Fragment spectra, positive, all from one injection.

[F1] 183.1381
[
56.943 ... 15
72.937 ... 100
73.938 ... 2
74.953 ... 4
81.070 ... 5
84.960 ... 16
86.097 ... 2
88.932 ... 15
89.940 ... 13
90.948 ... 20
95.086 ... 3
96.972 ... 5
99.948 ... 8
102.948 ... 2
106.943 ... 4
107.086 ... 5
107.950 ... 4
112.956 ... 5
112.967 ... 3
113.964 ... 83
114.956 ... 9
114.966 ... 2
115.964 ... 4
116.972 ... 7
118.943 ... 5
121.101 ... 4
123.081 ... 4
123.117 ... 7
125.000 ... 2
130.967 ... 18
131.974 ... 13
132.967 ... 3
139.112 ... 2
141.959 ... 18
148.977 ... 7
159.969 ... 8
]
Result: Best ion formula, uncertain: C11H19O2+. The call may need more than this one scan. Much of the strong signal is not assigned to this ion. The spectrum may be mixed. Retention 6.7 min. Collision energy 40.

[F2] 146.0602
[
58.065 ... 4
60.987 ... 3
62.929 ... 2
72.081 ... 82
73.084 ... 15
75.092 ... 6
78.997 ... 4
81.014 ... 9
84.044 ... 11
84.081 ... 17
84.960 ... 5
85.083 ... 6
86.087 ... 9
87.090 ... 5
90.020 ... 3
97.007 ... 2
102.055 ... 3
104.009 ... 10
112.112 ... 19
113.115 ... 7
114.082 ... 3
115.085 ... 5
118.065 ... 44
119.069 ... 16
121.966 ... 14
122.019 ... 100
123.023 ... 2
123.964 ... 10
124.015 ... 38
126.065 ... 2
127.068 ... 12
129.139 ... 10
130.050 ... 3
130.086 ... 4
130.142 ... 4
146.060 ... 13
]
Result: Losses from the precursor: CO to 118.065. By mass alone: 118.065 C8H8N+, 84.081 C5H10N+, 72.081 C4H10N+. Possible markers: 84.081 (lysine or pipecolate immonium). The spectrum may be mixed. Retention 6.7 min. Collision energy 40.

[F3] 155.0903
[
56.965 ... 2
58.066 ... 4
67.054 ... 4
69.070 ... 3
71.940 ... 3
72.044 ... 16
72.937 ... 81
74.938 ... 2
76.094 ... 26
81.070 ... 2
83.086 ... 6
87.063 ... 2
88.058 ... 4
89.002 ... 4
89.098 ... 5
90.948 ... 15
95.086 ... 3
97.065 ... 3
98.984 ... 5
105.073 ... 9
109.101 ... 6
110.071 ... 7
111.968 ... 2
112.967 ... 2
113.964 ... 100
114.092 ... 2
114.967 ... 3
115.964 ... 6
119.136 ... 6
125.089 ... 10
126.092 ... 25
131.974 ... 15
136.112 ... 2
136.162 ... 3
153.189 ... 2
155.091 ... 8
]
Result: By mass alone: 109.101 C8H13+, 83.086 C6H11+, 72.044 C3H6NO+. The spectrum may be mixed. Retention 6.7 min. Collision energy 40.

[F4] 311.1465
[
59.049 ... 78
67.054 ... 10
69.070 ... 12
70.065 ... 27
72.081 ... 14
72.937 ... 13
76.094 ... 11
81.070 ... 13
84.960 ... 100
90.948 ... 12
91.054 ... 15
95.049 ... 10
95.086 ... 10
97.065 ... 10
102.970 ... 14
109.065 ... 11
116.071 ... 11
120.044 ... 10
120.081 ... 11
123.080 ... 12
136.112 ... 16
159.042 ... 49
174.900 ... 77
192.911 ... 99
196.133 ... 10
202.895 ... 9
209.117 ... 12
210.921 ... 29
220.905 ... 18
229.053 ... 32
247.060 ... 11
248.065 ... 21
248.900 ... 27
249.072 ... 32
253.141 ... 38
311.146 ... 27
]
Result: By mass alone: 136.112 C9H14N+, 123.080 C8H11O+, 120.081 C8H10N+, 116.071 C5H10NO2+, 109.065 C7H9O+, 97.065 C6H9O+, 95.086 C7H11+, 95.049 C6H7O+, 91.054 C7H7+, 81.070 C6H9+, 72.081 C4H10N+, 70.065 C4H8N+, 69.070 C5H9+, 67.054 C5H7+, 59.049 C3H7O+. Possible markers: 70.065 (proline immonium). Retention 6.7 min. Collision energy 40.

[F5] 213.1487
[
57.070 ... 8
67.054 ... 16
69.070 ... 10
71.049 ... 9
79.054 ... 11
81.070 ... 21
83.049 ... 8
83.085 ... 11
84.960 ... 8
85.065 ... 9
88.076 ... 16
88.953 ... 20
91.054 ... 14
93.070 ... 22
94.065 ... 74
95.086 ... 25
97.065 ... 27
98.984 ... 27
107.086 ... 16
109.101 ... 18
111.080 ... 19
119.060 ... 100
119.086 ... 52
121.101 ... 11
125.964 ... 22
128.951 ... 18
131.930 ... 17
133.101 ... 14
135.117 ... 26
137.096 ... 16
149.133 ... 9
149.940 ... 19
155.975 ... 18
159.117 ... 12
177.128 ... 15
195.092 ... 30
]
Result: C12H21O3+; most likely C12H20O3 as [M+H]+. No structure assigned. Retention 6.7 min. Collision energy 40.

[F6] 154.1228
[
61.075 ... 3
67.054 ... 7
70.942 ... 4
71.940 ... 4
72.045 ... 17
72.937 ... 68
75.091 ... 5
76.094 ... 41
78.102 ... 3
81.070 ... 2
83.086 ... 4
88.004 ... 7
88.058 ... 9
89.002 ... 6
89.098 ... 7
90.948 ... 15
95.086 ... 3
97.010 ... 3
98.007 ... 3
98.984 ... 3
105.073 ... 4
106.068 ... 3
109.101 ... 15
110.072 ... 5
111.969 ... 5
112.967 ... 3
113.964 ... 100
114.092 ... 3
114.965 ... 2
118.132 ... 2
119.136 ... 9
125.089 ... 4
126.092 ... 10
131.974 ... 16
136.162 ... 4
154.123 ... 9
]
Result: Best ion formula, uncertain: C9H16NO+. This ion alone may not settle the call. Much of the strong signal is not assigned to this ion. Retention 6.7 min. Collision energy 40.

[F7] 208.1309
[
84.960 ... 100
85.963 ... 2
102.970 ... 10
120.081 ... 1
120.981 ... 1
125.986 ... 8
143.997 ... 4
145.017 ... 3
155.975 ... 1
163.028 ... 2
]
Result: The ion is C10H19NNaO2+. This ion alone may not settle the call. Much of the strong signal is not assigned to this ion. The spectrum may be mixed. Retention 6.7 min. Collision energy 40.

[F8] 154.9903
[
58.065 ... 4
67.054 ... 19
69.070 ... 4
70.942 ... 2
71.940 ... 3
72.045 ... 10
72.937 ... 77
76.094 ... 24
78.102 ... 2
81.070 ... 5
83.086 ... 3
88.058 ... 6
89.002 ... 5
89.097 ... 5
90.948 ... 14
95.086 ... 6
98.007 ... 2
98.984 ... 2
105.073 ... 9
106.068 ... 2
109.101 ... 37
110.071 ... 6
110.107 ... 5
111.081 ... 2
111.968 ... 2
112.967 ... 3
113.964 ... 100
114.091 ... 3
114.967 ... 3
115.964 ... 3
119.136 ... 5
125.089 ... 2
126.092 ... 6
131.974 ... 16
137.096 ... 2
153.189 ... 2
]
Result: Reads as iron adduct ion (FeC4H7N2O+). Confidence 0.96. Retention 6.8 min. Collision energy 40.

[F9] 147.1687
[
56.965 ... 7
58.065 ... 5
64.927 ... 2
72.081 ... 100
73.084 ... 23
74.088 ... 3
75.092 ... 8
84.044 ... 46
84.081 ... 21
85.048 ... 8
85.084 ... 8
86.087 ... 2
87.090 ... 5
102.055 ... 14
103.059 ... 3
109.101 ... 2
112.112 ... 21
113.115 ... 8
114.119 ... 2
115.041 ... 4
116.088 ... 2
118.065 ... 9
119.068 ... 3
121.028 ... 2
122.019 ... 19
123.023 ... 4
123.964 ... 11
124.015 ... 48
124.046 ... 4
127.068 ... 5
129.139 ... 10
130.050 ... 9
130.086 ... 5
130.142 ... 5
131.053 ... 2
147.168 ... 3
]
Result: Not annotated. The spectrum may be mixed. Retention 6.8 min. Collision energy 40.

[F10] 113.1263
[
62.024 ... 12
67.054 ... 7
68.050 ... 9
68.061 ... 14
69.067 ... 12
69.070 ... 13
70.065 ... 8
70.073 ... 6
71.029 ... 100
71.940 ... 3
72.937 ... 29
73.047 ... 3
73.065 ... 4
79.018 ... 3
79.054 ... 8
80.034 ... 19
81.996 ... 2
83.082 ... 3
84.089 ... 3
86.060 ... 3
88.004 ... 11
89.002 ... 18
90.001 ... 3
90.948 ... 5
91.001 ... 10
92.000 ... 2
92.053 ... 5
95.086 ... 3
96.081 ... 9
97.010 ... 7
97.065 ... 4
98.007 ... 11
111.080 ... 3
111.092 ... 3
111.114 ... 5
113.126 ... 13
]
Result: No annotation. The spectrum may be mixed. Retention 6.8 min. Collision energy 40.

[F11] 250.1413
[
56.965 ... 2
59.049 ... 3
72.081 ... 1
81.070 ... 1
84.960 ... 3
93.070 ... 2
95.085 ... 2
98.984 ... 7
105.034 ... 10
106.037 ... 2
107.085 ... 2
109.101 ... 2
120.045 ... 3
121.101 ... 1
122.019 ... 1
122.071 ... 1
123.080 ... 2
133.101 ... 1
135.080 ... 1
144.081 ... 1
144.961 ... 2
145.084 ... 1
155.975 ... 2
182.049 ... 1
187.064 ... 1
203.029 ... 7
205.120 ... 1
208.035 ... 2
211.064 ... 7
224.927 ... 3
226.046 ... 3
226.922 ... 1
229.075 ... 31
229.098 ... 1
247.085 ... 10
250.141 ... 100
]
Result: The ion is C12H21NNaO3+. This ion alone may not settle the call. Retention 6.8 min. Collision energy 40.

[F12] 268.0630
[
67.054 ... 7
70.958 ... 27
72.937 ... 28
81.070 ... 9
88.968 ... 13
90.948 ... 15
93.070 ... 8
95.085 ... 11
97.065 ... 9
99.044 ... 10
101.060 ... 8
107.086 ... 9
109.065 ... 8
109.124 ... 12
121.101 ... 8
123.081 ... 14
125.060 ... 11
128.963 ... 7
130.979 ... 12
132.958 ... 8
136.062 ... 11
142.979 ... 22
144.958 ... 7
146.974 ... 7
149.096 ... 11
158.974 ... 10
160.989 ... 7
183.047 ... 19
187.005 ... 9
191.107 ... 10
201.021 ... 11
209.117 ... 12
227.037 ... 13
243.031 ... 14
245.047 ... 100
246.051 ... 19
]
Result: By mass alone: 149.096 C10H13O+, 136.062 C5H6N5+, 125.060 C7H9O2+, 123.081 C8H11O+, 121.101 C9H13+, 109.065 C7H9O+, 107.086 C8H11+, 101.060 C5H9O2+, 99.044 C5H7O2+, 97.065 C6H9O+, 95.085 C7H11+, 93.070 C7H9+, 81.070 C6H9+, 67.054 C5H7+. Retention 6.8 min. Collision energy 40.

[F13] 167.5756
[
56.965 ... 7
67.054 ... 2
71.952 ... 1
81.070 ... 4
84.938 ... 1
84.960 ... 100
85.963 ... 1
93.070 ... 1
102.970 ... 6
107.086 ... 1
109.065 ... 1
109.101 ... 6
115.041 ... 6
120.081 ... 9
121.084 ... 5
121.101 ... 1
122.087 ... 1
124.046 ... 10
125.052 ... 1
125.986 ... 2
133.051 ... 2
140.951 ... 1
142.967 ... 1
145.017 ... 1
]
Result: No confident match or formula. The spectrum may be mixed. Retention 6.8 min. Collision energy 40.

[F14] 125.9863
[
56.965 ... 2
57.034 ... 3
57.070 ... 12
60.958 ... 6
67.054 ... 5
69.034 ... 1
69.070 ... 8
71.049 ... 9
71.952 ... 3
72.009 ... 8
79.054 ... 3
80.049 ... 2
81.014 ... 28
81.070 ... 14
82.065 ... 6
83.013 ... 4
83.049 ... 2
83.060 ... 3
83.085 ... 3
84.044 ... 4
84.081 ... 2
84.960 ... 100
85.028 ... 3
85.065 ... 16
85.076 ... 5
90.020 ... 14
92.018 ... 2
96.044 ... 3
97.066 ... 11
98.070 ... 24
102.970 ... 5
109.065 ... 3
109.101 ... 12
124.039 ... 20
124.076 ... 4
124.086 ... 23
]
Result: No annotation. Retention 6.8 min. Collision energy 40.

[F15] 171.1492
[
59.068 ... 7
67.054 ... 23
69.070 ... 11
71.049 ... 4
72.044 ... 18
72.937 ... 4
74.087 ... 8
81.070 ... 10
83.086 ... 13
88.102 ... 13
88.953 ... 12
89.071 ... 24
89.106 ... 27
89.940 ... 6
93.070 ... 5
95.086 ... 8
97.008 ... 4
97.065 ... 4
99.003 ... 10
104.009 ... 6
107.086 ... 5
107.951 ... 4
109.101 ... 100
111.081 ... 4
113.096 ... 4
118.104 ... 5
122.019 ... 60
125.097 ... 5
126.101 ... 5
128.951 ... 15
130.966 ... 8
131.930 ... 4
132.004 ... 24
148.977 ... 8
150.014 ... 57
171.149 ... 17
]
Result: C9H19N2O+; most likely C9H18N2O as [M+H]+. No structure assigned. Much of the strong signal is not assigned to this ion. The spectrum may be mixed. Retention 6.8 min. Collision energy 40.

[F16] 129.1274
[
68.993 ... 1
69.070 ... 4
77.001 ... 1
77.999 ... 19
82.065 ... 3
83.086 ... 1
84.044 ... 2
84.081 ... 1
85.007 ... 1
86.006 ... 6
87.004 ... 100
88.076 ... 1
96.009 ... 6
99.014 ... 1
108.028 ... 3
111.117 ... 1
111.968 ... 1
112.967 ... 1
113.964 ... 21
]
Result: C8H17O+; most likely C8H16O as [M+H]+. No structure assigned. Much of the strong signal is not assigned to this ion. The spectrum may be mixed. Retention 6.8 min. Collision energy 40.

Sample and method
Source: Caenorhabditis elegans
Extract: Unfractionated
Treatment: heat shock
Method: positive mode
Study: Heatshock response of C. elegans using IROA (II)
